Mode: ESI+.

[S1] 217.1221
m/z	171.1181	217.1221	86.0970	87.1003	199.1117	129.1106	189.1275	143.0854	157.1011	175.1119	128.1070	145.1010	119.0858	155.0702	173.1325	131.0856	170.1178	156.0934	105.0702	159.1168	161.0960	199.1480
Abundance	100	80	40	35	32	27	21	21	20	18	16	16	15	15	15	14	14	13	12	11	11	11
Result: Precursor loses H2O to 199.1117, CO to 189.1275, CH2O2 to 171.1181, C2H4O2 to 157.1011. Small ions: 173.1325 C13H17+, 161.0960 C11H13O+, 159.1168 C12H15+, 157.1011 C12H13+, 145.1010 C11H13+, 143.0854 C11H11+, 131.0856 C10H11+, 119.0858 C9H11+, 105.0702 C8H9+, 86.0970 C5H12N+. Possible markers: 86.0970 (leucine or isoleucine immonium). It comes off at 6.9 min.

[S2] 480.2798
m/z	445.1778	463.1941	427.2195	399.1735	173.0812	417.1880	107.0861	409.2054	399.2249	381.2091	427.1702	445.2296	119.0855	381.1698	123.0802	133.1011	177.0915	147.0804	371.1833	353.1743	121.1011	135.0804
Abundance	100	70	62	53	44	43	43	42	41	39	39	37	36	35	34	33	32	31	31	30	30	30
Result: Small ions: 173.0812 C8H13O4+, 147.0804 C10H11O+, 135.0804 C9H11O+, 133.1011 C10H13+, 123.0802 C8H11O+, 121.1011 C9H13+, 119.0855 C9H11+, 107.0861 C8H11+. It comes off at 6.5 min.

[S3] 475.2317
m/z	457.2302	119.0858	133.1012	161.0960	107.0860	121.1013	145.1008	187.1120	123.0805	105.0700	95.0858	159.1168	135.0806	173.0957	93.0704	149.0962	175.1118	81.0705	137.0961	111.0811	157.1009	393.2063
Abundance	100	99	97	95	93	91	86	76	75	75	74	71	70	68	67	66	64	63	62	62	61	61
label	-	C9H11+	C10H13+	C11H13O+	C8H11+	C9H13+	C11H13+	C13H15O+	C8H11O+	C8H9+	C7H11+	C12H15+	C9H11O+	C12H13O+	C7H9+	C10H13O+	C12H15O+	C6H9+	C9H13O+	C7H11O+	C12H13+	C25H29O4+ (CH6O4 lost)
Result: Best ion formula, uncertain: C26H35O8+. It comes off at 6.6 min.

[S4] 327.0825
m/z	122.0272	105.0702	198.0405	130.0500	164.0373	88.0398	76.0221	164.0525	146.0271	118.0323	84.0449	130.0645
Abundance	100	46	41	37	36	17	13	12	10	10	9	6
label	C3H8NO2S+	C8H9+	C9H12NS2+ (C5H7NO3 lost)	C5H8NO3+ (C9H11NS2 lost)	C5H10NO3S+ (C9H9NS lost)	C3H6NO2+	C2H6NS+	C9H10NS+ (C5H9NO3S lost)	C5H8NO2S+ (C9H11NOS lost)	C4H8NOS+	C4H6NO+	C9H8N+ (C5H11NO3S2 lost)
Result: Tentatively CC(=O)NC(CSC(=S)NCCc1ccccc1)C(=O)O (C14H18N2O3S2, [M+H]+). Class: Carboxylic acids and derivatives. It comes off at 7.0 min.
Structure candidates for C14H18N2O3S2 [M+H]+, most likely first: CC(=O)NC(CSC(=S)NCCc1ccccc1)C(=O)O 64%; not listed 36%

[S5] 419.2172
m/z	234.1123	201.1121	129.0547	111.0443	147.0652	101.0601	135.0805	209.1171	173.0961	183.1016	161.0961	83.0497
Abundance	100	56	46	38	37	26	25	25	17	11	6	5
label	C13H16NO3+ (C9H15NO3 lost)	C10H17O4+	C6H9O3+	C6H7O2+	C6H11O4+	C5H9O2+	C9H11O+	C12H17O3+	C12H13O+	C10H15O3+	C11H13O+	C5H7O+
Result: C22H31N2O6+; most likely C22H27NO6 as [M+NH4]+. No structure assigned. Class: Benzene and substituted derivatives. It comes off at 7.1 min.
Structure candidates for C22H27NO6 [M+NH4]+, most likely first: CC(C)(c1ccc(OCC(O)CO)cc1)c1ccc(OCC2CNC(=O)O2)cc1 (in silico) 16%; not listed 84%

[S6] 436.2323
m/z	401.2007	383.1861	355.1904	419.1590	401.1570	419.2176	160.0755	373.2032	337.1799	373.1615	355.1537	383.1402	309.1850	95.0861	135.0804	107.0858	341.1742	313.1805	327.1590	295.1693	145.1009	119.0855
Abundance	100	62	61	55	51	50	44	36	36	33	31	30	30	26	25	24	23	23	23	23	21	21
label	-	C23H27O5+ (2 H2O + NH3 lost)	C22H27O4+ (CH7NO3 lost)	-	-	-	C10H10NO+	-	C22H25O3+ (CH9NO4 lost)	-	C21H23O5+ (C2H11NO2 lost)	-	C21H25O2+ (C2H9NO5 lost)	C7H11+	C9H11O+	C8H11+	-	C20H25O3+ (C3H9NO4 lost)	C20H23O4+ (C3H11NO3 lost)	C20H23O2+ (C3H11NO5 lost)	C11H13+	C9H11+
Result: Composition C23H34NO7+; not identified further. It comes off at 6.8 min.

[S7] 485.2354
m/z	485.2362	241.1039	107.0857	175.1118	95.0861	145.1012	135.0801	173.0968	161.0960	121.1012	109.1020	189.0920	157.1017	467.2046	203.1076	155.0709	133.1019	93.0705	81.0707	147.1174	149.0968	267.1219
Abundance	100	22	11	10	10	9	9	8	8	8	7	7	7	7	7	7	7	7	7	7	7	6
label	C22H38NaO10+ (precursor)	-	C8H11+	C12H15O+	C7H11+	C11H13+	C9H11O+	C12H13O+	C11H13O+	C9H13+	C8H13+	C12H13O2+	C12H13+	-	C13H15O2+	C8H11O3+	C10H13+	C7H9+	C6H9+	C11H15+	C10H13O+	-
Result: C22H38NaO10+; most likely C22H38O10 as [M+Na]+. No structure assigned. Another ion of the same compound would help confirm this. It comes off at 7.0 min.

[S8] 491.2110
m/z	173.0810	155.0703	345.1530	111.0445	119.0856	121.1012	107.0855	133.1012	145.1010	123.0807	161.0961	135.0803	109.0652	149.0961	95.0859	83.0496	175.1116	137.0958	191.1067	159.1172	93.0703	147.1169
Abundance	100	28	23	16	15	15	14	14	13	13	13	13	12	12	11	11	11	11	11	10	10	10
label	C8H13O4+	C8H11O3+	-	C6H7O2+	C9H11+	C9H13+	C8H11+	C10H13+	C11H13+	C8H11O+	C11H13O+	C9H11O+	C7H9O+	C10H13O+	C7H11+	C5H7O+	C12H15O+	C9H13O+	C12H15O2+	C12H15+	C7H9+	C11H15+
Result: Best ion formula, uncertain: C22H35O12+. A better scan would help confirm this. It comes off at 7.0 min.
Structure candidates for C22H34O12 [M+H]+, most likely first: O=C(O)CCCCC(=O)OCCOC(=O)CCCCC(=O)OCCOC(=O)CCCCC(=O)O (in silico) 12%; not listed 88%

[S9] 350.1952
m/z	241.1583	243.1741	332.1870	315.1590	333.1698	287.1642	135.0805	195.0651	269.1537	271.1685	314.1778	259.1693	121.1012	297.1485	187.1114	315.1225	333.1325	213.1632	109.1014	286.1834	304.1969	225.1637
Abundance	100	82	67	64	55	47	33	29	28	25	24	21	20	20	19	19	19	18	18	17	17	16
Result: Precursor loses NH3 to 333.1698, H2O + NH3 to 315.1590. Small ions: 135.0805 C9H11O+, 121.1012 C9H13+, 109.1014 C8H13+. It comes off at 6.5 min.

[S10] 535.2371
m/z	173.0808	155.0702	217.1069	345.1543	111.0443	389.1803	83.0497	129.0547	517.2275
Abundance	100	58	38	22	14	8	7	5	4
label	C8H13O4+	C8H11O3+	C10H17O5+	C16H25O8+ (C8H14O5 lost)	C6H7O2+	C18H29O9+ (C6H10O4 lost)	C5H7O+	C6H9O3+	C24H37O12+ (H2O lost)
Result: C24H39O13+; most likely C24H38O13 as [M+H]+. No structure assigned. Class: Carboxylic acids and derivatives. It comes off at 7.0 min.
Structure candidates for C24H38O13 [M+H]+, most likely first: O=C(O)CCCCC(=O)OCCOCCOC(=O)CCCCC(=O)OCCOC(=O)CCCCC(=O)O (in silico) 10%; not listed 90%

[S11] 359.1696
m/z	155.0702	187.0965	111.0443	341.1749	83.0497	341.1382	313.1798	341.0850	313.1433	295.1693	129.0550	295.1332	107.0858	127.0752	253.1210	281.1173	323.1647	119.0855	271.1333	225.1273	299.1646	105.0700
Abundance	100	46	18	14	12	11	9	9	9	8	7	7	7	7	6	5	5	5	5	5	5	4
label	C8H11O3+	C9H15O4+ (C8H12O4 lost)	C6H7O2+	-	C5H7O+	-	-	-	-	-	C6H9O3+	-	C8H11+	C7H11O2+	-	-	-	C9H11+	-	C16H17O+ (CH10O7 lost)	-	C8H9+
Result: Best ion formula, uncertain: C17H27O8+. It comes off at 6.8 min.

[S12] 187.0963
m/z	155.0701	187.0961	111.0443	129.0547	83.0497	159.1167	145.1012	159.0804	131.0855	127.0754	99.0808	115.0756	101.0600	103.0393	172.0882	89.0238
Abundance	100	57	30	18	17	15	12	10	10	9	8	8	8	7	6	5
label	C8H11O3+ (CH4O lost)	C9H15O4+ (precursor)	C6H7O2+ (C3H8O2 lost)	C6H9O3+ (C3H6O lost)	C5H7O+ (C4H8O3 lost)	-	-	-	-	C7H11O2+ (C2H4O2 lost)	C6H11O+ (C3H4O3 lost)	C6H11O2+ (C3H4O2 lost)	C5H9O2+ (C4H6O2 lost)	C4H7O3+ (C5H8O lost)	-	C3H5O3+ (C6H10O lost)
Result: C9H15O4+; most likely C9H14O4 as [M+H]+. No structure assigned. It comes off at 6.7 min.

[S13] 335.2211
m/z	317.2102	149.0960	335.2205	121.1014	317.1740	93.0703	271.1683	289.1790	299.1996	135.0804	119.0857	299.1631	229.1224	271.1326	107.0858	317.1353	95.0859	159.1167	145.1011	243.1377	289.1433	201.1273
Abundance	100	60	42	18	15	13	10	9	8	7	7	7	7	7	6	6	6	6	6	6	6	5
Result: C20H31O4+; most likely C20H30O4 as [M+H]+. No structure assigned. It comes off at 6.8 min.

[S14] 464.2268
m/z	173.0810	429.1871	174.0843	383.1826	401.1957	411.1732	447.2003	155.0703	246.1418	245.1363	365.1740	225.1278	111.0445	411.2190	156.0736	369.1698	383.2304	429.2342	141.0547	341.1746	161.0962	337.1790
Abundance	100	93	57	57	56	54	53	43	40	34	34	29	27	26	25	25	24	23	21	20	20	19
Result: Precursor loses NH3 to 447.2003. Small ions: 173.0810 C8H13O4+, 155.0703 C8H11O3+, 141.0547 C7H9O3+, 111.0445 C6H7O2+. It comes off at 7.0 min.

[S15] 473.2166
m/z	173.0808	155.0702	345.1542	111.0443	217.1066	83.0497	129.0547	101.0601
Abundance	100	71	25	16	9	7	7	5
label	C8H13O4+	C8H11O3+	C16H25O8+ (C10H8 lost)	C6H7O2+	C10H17O5+	C5H7O+	C6H9O3+	C5H9O2+
Result: Best ion formula, uncertain: C26H33O8+. A better scan would help confirm this. It comes off at 7.0 min.

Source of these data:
Source given for the study: environmental samples
Instrument: Q Exactive
Preparation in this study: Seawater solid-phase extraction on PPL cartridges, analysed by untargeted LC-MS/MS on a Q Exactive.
Material: coastal sea water DOM
Extract: PPL solid-phase extraction
Data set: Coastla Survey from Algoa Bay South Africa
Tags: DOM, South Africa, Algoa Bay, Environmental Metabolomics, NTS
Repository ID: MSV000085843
